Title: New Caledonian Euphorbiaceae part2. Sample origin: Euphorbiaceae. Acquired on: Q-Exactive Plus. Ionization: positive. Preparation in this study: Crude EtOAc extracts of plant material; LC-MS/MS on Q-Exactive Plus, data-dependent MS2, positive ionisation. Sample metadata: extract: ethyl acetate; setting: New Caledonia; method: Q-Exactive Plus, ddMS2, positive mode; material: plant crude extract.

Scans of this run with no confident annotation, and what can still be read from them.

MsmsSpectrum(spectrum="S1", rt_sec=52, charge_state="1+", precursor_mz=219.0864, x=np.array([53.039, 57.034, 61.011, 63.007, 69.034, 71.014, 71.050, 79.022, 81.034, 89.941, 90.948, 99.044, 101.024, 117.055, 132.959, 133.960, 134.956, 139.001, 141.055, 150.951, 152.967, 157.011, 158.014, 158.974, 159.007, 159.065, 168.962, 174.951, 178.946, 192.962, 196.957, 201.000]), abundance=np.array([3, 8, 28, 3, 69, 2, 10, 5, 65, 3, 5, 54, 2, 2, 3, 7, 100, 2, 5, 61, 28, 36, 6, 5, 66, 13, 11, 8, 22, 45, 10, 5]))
Low-mass fragments fit 99.044 C5H7O2+, 81.034 C5H5O+, 71.050 C4H7O+, 69.034 C4H5O+, 57.034 C3H5O+.

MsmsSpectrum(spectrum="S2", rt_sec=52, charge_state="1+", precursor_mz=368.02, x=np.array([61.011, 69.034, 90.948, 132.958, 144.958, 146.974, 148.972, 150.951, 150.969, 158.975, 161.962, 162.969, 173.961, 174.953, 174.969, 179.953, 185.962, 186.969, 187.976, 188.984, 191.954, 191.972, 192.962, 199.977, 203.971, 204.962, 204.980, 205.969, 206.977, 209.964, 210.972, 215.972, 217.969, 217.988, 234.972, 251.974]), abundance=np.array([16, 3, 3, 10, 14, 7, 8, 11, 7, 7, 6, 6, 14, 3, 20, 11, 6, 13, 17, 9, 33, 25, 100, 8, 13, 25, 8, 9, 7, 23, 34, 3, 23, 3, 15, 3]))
Reads as inorganic or metal-containing ion. (p = 0.80)

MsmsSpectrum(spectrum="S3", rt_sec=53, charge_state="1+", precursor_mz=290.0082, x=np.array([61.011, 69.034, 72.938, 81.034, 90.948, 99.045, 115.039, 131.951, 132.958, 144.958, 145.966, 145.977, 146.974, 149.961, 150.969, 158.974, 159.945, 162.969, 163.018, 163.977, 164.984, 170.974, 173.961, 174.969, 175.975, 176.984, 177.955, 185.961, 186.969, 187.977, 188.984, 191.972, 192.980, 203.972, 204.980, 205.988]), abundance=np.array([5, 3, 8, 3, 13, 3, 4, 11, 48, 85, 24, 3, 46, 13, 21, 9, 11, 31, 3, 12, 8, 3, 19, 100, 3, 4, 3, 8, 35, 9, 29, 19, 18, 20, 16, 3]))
Reads as inorganic or metal-containing ion. (p = 0.80)

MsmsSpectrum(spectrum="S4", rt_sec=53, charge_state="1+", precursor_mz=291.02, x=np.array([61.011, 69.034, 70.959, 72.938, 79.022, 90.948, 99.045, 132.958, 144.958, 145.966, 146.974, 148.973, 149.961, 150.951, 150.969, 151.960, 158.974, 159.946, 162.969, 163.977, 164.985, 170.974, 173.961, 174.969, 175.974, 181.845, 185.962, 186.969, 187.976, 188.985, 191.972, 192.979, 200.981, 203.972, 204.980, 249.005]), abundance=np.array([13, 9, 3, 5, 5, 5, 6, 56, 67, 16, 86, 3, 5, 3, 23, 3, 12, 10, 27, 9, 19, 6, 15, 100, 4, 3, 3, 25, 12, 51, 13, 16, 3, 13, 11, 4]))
Reads as inorganic or metal-containing ion. (p = 0.80)

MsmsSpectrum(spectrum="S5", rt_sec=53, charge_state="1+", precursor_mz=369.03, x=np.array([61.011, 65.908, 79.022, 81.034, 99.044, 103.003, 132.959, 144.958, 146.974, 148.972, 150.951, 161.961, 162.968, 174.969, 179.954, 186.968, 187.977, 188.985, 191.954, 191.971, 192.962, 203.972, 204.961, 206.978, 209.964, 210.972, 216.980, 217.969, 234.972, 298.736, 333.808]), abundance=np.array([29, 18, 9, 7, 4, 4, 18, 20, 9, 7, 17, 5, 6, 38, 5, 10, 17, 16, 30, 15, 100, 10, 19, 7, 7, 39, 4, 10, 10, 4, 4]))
Reads as inorganic or metal-containing ion. (p = 0.65)

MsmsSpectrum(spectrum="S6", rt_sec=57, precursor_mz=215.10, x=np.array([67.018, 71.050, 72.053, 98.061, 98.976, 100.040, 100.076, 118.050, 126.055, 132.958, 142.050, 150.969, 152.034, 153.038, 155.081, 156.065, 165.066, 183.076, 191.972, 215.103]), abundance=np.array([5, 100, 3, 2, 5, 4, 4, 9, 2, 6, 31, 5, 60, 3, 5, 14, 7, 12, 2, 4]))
Low-mass fragments fit 118.050 C4H8NO3+, 71.050 C4H7O+.

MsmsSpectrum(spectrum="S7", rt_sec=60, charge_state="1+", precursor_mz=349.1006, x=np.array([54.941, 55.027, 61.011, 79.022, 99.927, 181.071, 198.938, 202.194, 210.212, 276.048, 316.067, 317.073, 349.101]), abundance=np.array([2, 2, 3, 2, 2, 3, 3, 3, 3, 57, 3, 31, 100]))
Not annotated.

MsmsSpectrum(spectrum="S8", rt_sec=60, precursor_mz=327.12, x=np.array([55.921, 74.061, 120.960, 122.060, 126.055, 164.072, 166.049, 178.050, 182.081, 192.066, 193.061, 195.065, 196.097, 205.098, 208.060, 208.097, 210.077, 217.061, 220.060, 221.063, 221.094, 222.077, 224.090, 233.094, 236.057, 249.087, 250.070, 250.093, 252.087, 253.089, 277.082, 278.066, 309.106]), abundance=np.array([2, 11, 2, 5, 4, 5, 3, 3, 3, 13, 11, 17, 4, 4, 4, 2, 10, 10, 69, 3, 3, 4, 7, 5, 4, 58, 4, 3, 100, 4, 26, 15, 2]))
Low-mass fragments fit 74.061 C3H8NO+.

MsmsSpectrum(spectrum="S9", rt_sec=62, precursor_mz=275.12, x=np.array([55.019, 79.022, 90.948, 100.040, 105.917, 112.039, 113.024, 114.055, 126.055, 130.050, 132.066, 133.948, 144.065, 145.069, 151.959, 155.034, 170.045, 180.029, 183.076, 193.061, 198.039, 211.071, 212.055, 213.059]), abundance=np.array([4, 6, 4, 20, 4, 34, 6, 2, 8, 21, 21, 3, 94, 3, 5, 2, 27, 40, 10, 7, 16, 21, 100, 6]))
Low-mass fragments fit 132.066 C5H10NO3+.

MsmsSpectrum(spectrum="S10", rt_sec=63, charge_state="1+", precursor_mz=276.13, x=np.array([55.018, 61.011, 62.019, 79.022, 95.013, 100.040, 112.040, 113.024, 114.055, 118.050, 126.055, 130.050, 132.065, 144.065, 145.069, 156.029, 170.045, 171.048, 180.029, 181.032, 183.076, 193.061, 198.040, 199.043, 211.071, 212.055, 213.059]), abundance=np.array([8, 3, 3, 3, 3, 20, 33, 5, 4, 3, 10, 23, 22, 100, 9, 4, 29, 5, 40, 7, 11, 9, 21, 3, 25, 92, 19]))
Low-mass fragments fit 144.065 C6H10NO3+, 132.065 C5H10NO3+, 130.050 C5H8NO3+, 55.018 C3H3O+.

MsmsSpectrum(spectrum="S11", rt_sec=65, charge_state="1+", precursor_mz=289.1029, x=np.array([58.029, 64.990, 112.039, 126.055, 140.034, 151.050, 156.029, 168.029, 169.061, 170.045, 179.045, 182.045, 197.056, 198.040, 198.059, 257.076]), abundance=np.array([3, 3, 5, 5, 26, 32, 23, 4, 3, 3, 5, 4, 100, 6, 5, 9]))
Low-mass fragments fit 140.034 C6H6NO3+, 112.039 C5H6NO2+.

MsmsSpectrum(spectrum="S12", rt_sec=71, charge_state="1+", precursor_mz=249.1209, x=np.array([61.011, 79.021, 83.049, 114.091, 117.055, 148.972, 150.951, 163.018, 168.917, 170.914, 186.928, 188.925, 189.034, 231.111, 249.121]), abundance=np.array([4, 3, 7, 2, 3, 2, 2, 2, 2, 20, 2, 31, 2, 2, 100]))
Low-mass fragments fit 117.055 C5H9O3+, 83.049 C5H7O+.

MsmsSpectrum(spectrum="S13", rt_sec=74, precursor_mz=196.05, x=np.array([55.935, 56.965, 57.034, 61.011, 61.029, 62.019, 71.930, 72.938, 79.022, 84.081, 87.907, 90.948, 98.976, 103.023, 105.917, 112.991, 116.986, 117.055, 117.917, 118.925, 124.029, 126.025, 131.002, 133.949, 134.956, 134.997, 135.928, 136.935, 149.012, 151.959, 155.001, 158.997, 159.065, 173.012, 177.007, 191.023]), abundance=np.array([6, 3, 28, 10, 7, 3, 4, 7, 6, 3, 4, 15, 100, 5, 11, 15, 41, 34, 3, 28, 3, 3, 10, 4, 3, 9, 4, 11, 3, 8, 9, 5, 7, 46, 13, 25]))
Low-mass fragments fit 117.055 C5H9O3+, 61.029 C2H5O2+, 57.034 C3H5O+.

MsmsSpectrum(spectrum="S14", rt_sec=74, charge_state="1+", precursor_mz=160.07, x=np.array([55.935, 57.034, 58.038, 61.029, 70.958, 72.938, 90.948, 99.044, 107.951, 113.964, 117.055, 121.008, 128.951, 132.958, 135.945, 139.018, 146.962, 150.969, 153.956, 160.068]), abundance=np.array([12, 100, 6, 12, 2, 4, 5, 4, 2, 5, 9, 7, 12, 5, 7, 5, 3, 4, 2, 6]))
Low-mass fragments fit 117.055 C5H9O3+, 61.029 C2H5O2+.

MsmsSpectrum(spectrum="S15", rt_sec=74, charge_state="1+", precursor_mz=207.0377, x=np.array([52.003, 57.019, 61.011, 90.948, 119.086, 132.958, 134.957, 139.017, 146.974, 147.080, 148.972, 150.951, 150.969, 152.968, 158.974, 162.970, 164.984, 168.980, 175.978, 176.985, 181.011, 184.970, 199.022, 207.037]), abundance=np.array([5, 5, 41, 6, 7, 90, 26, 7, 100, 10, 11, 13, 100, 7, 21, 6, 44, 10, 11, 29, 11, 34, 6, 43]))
Reads as inorganic or metal-containing ion. (p = 0.65)

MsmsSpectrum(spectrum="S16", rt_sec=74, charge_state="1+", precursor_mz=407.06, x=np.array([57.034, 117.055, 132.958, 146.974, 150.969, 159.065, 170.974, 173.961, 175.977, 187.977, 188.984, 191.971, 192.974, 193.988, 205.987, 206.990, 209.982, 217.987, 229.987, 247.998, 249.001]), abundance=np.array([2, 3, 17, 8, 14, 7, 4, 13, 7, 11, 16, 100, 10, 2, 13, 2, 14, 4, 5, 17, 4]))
Reads as inorganic or metal-containing ion. (p = 0.80)
